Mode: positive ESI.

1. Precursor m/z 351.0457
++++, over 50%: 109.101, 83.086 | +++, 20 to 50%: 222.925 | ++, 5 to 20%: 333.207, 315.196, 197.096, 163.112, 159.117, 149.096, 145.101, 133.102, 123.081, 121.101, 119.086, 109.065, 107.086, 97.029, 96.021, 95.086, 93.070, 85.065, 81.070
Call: Formula candidates: C14H16BrN4O2+ (score 0.59, explains 87%). If right, neutral C14H15BrN4O2, [M+H]+. If C14H16BrN4O2+: fragments: 163.112 C11H15O+, 159.117 C12H15+, 149.096 C10H13O+, 145.101 C11H13+, 133.102 C10H13+, 123.081 C8H11O+, 121.101 C9H13+, 119.086 C9H11+, 109.101 C8H13+, 109.065 C7H9O+, 107.086 C8H11+, 97.029 C5H5O2+, 95.086 C7H11+, 93.070 C7H9+, 85.065 C5H9O+, 83.086 C6H11+, 81.070 C6H9+. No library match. RT = 9.1 min

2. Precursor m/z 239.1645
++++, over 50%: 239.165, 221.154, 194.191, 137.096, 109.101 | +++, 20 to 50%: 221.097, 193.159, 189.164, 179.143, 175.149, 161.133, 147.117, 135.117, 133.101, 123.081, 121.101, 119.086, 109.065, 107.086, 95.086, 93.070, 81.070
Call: C14H23O3+; most likely C14H22O3 as [M+H]+. No structure assigned. Estimated probability 0.73. RT = 9.1 min.
Peak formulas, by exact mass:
- 81.070 = C6H9+
- 93.070 = C7H9+
- 95.086 = C7H11+
- 107.086 = C8H11+
- 109.065 = C7H9O+
- 109.101 = C8H13+
- 119.086 = C9H11+
- 121.101 = C9H13+
- 123.081 = C8H11O+
- 133.101 = C10H13+
- 135.117 = C10H15+
- 137.096 = C9H13O+
- 147.117 = C11H15+ loss of C3H8O3
- 161.133 = C12H17+ loss of C2H6O3
- 175.149 = C13H19+ loss of CH2O2 + H2O
- 179.143 = C12H19O+ loss of C2H4O2
- 193.159 = C13H21O+ loss of CH2O2
- 221.154 = C14H21O2+ loss of H2O
- 239.165 = C14H23O3+ (precursor)

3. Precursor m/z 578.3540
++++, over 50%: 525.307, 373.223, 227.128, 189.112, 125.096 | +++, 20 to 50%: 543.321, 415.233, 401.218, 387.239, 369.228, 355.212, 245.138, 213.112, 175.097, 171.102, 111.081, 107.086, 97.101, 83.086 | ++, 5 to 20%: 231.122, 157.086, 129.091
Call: Tentative composition C28H52NO11+. RT = 9.4 min.
Peak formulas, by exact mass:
- 83.086 = C6H11+
- 97.101 = C7H13+
- 107.086 = C8H11+
- 111.081 = C7H11O+
- 125.096 = C8H13O+
- 129.091 = C7H13O2+
- 157.086 = C8H13O3+
- 171.102 = C9H15O3+
- 175.097 = C8H15O4+
- 189.112 = C9H17O4+
- 213.112 = C11H17O4+
- 227.128 = C12H19O4+
- 231.122 = C11H19O5+
- 245.138 = C12H21O5+
- 355.212 = C19H31O6+
- 369.228 = C20H33O6+
- 373.223 = C19H33O7+
- 387.239 = C20H35O7+
- 401.218 = C20H33O8+
- 415.233 = C21H35O8+
- 525.307 = C28H45O9+ loss of 2 H2O + NH3

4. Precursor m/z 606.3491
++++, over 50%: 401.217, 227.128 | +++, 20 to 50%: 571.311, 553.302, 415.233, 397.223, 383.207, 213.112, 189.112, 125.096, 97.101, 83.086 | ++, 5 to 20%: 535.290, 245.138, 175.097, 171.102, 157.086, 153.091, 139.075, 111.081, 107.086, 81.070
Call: Tentative composition C29H52NO12+. RT = 9.5 min.
Peak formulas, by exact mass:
- 81.070 = C6H9+
- 83.086 = C6H11+
- 97.101 = C7H13+
- 107.086 = C8H11+
- 111.081 = C7H11O+
- 125.096 = C8H13O+
- 139.075 = C8H11O2+
- 153.091 = C9H13O2+
- 157.086 = C8H13O3+
- 171.102 = C9H15O3+
- 175.097 = C8H15O4+
- 189.112 = C9H17O4+
- 213.112 = C11H17O4+
- 227.128 = C12H19O4+
- 245.138 = C12H21O5+
- 383.207 = C20H31O7+
- 397.223 = C21H33O7+
- 401.217 = C20H33O8+
- 415.233 = C21H35O8+
- 535.290 = C29H43O9+ loss of H9NO3
- 553.302 = C29H45O10+ loss of 2 H2O + NH3
- 571.311 = C29H47O11+ loss of H2O + NH3

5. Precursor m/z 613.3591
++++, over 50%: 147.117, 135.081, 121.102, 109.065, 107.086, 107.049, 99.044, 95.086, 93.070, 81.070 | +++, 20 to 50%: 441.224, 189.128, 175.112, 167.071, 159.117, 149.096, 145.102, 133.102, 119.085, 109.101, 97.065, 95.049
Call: Formula candidates: C32H53O11+ (score 0.85, explains 96%). If right, neutral C32H52O11, [M+H]+. If C32H53O11+: peaks explained: 189.128 C13H17O+, 175.112 C12H15O+, 167.071 C9H11O3+, 159.117 C12H15+, 149.096 C10H13O+, 147.117 C11H15+, 145.102 C11H13+, 135.081 C9H11O+, 133.102 C10H13+, 121.102 C9H13+, 119.085 C9H11+, 109.101 C8H13+, 109.065 C7H9O+, 107.086 C8H11+, 107.049 C7H7O+, 99.044 C5H7O2+, 97.065 C6H9O+, 95.086 C7H11+, 95.049 C6H7O+, 93.070 C7H9+, 81.070 C6H9+. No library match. RT = 9.6 min

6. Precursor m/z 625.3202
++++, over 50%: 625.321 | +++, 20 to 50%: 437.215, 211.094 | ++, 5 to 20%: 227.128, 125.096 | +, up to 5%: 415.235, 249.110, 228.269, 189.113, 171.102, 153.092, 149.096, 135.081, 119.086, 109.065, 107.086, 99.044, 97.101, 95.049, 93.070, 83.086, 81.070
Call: Tentative composition C30H50NaO12+. RT = 9.7 min.
Peak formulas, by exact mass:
- 83.086 = C6H11+
- 97.101 = C7H13+
- 99.044 = C5H7O2+
- 107.086 = C8H11+
- 109.065 = C7H9O+
- 125.096 = C8H13O+
- 171.102 = C9H15O3+
- 189.113 = C9H17O4+
- 211.094 = C9H16NaO4+
- 227.128 = C12H19O4+
- 437.215 = C21H34NaO8+
- 625.321 = C30H50NaO12+ (precursor)

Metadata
Source given for the study: environmental samples
Mass spectrometer: Q Exactive
Study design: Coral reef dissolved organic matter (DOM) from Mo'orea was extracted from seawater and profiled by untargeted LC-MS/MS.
Material: seawater DOM (PPL extract)
Setting: coral reef, Mo'orea
Method: Q Exactive LC-MS/MS, PPL extract
Project: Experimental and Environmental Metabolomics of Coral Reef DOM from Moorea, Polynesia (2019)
